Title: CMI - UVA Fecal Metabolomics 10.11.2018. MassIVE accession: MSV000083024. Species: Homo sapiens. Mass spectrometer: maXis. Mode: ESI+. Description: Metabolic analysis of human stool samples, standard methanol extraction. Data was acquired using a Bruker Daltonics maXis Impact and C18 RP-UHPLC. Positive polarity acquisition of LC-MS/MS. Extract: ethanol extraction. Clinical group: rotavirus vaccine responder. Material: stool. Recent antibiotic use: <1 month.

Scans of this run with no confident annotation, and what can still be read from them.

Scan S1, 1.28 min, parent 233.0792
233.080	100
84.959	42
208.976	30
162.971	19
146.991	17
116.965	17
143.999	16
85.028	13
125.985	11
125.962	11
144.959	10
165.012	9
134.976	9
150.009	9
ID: The ion is C11H14NaO4+. This ion alone may not settle the call. Some main peaks are unassigned, so the spectrum may be mixed.

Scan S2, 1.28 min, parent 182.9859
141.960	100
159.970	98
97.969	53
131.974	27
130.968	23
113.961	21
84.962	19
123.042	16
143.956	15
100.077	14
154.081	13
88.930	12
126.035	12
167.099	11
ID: Reads as inorganic or metal-containing ion. Estimated probability 0.65.

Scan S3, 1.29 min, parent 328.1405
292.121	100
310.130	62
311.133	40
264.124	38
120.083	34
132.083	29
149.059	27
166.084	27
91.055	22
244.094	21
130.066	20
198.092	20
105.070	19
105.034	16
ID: Likely formula C15H21NO7 ([M+H]+, ion C15H22NO7+). Estimated probability 0.87.
Peaks: 310.130: C15H20NO6+ loss of H2O; 264.124: C14H18NO4+ loss of CH2O2 + H2O; 244.094: C11H16O6+•; 198.092: C13H12NO+; 149.059: C9H9O2+; 130.066: C9H8N+; 105.070: C8H9+; 105.034: C7H5O+; 91.055: C7H7+
Possible structures for C15H21NO7 [M+H]+ (probability): 15% O=CC(NC(Cc1ccccc1)C(=O)O)C(O)C(O)C(O)CO; 85% other

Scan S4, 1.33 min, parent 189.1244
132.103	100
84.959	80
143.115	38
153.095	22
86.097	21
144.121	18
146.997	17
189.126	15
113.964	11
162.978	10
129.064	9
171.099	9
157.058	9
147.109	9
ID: [M+H]+ of C8H16N2O3; a weak lead is Gly-Leu, CC(C)CC(NC(=O)CN)C(=O)O or something close to it.

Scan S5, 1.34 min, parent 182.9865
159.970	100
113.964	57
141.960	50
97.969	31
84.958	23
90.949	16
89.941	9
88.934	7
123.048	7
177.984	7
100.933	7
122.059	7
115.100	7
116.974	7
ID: Reads as inorganic or metal-containing ion. Estimated probability 0.65.

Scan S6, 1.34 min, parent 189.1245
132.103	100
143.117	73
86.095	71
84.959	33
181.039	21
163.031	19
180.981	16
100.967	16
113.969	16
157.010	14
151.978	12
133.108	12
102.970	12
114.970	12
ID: Likely formula C8H16N2O3 ([M+H]+, ion C8H17N2O3+).

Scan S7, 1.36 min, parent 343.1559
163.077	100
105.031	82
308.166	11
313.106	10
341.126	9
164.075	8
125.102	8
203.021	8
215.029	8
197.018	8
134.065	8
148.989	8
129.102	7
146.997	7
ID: The ion is C20H23O5+. Some main peaks are unassigned, so the spectrum may be mixed.

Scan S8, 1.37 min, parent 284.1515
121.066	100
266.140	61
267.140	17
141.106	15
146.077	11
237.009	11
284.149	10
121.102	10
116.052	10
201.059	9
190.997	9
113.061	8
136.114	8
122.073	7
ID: Tentative composition C15H18N5O+. Estimated probability 0.58.
Peaks: 284.149: C15H18N5O+ precursor; 266.140: C15H16N5+ loss of H2O; 121.102: C9H13+; 121.066: C8H9O+
Possible structures for C15H17N5O [M+H]+ (probability): 21% [3-[[6-(dimethylamino)purin-9-yl]methyl]phenyl]methanol, CN(C)c1ncnc2c1ncn2Cc1cccc(CO)c1; 7% 9-[(3-methoxyphenyl)methyl]-N,N-dimethylpurin-6-amine, COc1cccc(Cn2cnc3c(N(C)C)ncnc32)c1; 3% 9-[(4-methoxyphenyl)methyl]-N,N-dimethylpurin-6-amine, COc1ccc(Cn2cnc3c(N(C)C)ncnc32)cc1; 69% other

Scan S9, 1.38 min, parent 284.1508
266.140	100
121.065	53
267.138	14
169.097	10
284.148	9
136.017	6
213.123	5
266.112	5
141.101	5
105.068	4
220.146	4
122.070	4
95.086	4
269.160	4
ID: [M+H]+ of C14H21NO5; a weak lead is 3,4,5,6-tetrahydroxy-2-(2-phenylethylamino)hexanal, O=CC(NCCc1ccccc1)C(O)C(O)C(O)CO or something close to it. This scan alone may not settle the call. Estimated probability 0.56.
Peaks: 284.148: C14H22NO5+ precursor; 266.140: C14H20NO4+ loss of H2O; 121.065: C8H9O+
Possible structures for C14H21NO5 [M+H]+ (probability): 40% 3,4,5,6-tetrahydroxy-2-(2-phenylethylamino)hexanal, O=CC(NCCc1ccccc1)C(O)C(O)C(O)CO; 60% other

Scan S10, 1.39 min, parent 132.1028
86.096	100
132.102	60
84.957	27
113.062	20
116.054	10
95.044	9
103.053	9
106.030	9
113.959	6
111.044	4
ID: [M+H]+ of C6H13NO2; a weak lead is Leucine, CC(C)CC(N)C(=O)O or something close to it. Likely class: Carboxylic acids and derivatives. This scan alone may not settle the call. Estimated probability 0.56.
Peaks: 132.102: C6H14NO2+ precursor; 86.096: C5H12N+ loss of CH2O2
Possible structures for C6H13NO2 [M+H]+ (probability): 56% Leucine, CC(C)CC(N)C(=O)O; 5% Isoleucine, CCC(C)C(N)C(=O)O; 39% other

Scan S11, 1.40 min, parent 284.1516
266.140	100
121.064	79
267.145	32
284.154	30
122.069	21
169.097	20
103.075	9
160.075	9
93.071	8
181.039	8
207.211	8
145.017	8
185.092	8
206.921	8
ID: Tentative composition C14H22NO5+. This scan alone may not settle the call.

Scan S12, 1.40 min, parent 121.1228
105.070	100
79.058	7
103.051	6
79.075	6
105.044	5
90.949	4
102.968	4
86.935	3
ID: Tentative composition C6H17O2+. This ion alone may not settle the call. Some main peaks are unassigned, so the spectrum may be mixed.

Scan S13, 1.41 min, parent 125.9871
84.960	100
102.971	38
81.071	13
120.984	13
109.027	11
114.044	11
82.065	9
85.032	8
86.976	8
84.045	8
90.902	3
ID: Reads as calcium adduct ion (CaC3H4NO2+). Estimated probability 0.65.

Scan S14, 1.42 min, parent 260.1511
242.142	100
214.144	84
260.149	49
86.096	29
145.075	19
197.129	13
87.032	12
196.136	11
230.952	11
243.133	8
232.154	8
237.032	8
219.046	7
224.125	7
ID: Tentative composition C12H22NO5+. This scan alone may not settle the call.

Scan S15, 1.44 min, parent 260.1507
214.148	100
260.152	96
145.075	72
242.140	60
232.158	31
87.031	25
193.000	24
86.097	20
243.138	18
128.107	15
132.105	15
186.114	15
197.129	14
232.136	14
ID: The ion is C12H22NO5+.

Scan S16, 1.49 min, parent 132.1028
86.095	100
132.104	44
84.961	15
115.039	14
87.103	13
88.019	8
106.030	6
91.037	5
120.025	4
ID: The ion is C6H14NO2+. This scan alone may not settle the call.

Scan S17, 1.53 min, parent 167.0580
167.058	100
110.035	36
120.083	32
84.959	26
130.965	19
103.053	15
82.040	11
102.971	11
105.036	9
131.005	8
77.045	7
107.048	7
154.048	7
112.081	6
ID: Low-mass fragments fit 110.035 C4H4N3O+. Formula: undetermined. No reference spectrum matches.

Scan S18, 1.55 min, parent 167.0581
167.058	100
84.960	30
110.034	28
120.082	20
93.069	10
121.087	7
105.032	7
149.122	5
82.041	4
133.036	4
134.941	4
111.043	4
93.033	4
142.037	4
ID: Formula: undetermined. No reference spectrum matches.

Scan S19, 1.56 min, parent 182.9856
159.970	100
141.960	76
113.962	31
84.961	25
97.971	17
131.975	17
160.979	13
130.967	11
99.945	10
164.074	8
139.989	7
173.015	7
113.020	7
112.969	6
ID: Reads as inorganic or metal-containing ion. Estimated probability 0.65.

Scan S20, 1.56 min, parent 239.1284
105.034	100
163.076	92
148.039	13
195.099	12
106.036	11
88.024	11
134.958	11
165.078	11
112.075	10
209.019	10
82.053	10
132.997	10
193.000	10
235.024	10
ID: Likely formula C13H18O4 ([M+H]+, ion C13H19O4+). Likely class: Benzene and substituted derivatives. Estimated probability 0.81.
Peaks: 163.076: C10H11O2+ loss of C3H8O2; 105.034: C7H5O+

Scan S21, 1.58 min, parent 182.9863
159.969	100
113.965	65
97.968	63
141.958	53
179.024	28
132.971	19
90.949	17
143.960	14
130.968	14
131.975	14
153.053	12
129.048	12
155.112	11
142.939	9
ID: Reads as inorganic or metal-containing ion. Estimated probability 0.65.

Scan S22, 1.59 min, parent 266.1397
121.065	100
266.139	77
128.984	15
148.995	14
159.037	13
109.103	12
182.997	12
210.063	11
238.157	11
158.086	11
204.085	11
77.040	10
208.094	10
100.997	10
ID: Tentative composition C14H20NO4+.

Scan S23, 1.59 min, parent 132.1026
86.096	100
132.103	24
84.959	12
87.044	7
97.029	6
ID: Likely formula C6H13NO2 ([M+H]+, ion C6H14NO2+). Likely class: Carboxylic acids and derivatives. Estimated probability 0.90.
Peaks: 132.103: C6H14NO2+ precursor; 87.044: C4H7O2+ loss of C2H7N; 86.096: C5H12N+ loss of CH2O2
Possible structures for C6H13NO2 [M+H]+ (probability): 14% butylaminomethyl formate, CCCCNCOC=O; 86% other

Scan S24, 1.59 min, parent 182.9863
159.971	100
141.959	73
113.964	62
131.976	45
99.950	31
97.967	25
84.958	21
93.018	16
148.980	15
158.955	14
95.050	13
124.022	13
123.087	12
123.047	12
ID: Reads as inorganic or metal-containing ion. Estimated probability 0.65.

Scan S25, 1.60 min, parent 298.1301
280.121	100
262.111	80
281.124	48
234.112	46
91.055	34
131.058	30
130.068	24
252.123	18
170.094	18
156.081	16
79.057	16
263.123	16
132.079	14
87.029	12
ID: The ion is C14H20NO6+.

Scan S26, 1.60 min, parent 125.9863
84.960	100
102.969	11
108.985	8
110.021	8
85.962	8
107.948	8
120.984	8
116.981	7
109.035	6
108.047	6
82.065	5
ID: Reads as calcium adduct ion (CaC3H4NO2+). Estimated probability 0.65.

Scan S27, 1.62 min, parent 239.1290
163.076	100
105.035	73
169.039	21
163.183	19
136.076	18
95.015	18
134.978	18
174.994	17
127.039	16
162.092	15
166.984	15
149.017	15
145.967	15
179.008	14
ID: Tentative composition C13H19O4+. Some main peaks are unassigned, so the spectrum may be mixed.

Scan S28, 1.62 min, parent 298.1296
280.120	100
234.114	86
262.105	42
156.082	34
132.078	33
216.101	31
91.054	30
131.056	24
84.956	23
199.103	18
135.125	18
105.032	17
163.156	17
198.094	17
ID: The ion is C14H20NO6+.

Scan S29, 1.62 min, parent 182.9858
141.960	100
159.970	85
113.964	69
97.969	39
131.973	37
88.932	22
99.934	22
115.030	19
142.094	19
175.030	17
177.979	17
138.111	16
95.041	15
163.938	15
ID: Reads as inorganic or metal-containing ion. Estimated probability 0.65.
